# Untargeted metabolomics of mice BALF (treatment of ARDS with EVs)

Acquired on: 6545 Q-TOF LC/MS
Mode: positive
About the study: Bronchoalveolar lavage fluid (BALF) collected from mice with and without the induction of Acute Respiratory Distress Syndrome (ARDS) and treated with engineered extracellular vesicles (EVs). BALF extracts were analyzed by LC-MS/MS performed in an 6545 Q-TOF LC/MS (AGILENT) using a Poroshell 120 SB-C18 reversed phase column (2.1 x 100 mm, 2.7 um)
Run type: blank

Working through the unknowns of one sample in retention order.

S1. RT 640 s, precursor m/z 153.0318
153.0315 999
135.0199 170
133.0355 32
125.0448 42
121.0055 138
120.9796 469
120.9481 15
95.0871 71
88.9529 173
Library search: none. Formula: undetermined. Neutral losses: H2O to 135.0199, CH4O to 121.0055.

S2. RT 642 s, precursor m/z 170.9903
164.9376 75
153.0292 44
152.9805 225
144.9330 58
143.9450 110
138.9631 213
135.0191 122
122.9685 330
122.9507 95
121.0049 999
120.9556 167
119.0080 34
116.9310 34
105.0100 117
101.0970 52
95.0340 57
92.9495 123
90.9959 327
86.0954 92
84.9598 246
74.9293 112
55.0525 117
Likely inorganic or metal-containing ion.

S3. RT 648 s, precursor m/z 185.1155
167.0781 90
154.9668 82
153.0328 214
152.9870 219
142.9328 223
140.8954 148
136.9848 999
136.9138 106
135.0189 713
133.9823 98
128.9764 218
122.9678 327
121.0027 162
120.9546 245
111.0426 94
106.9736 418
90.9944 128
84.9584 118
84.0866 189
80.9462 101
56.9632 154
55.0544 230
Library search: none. Formula: undetermined.

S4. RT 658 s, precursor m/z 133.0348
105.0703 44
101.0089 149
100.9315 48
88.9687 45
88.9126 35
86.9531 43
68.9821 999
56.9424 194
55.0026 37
Probably not a sample metabolite as such: magnesium adduct ion, MgC3H9O4+.

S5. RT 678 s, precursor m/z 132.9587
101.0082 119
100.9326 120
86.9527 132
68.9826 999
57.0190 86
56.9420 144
Likely inorganic or metal-containing ion.

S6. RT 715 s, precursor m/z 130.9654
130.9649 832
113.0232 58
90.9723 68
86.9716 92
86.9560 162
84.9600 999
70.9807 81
Likely inorganic or metal-containing ion. A better scan would help confirm this.

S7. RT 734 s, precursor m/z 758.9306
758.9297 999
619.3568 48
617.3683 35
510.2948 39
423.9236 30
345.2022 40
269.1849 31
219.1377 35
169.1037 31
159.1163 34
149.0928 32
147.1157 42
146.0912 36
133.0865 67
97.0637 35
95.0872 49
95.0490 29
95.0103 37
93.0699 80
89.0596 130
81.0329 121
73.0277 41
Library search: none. Formula: undetermined.

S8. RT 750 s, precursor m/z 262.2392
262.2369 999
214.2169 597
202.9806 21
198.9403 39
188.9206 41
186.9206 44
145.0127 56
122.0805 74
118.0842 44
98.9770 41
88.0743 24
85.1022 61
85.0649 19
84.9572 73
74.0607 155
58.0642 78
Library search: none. Formula candidates: C14H32NO3+ (score 0.60, explains 48%). If C14H32NO3+: main product ions: 214.2169 C13H28NO+, 122.0805 C4H12NO3+, 85.1022 C6H13+, 74.0607 C3H8NO+, 58.0642 C3H8N+.
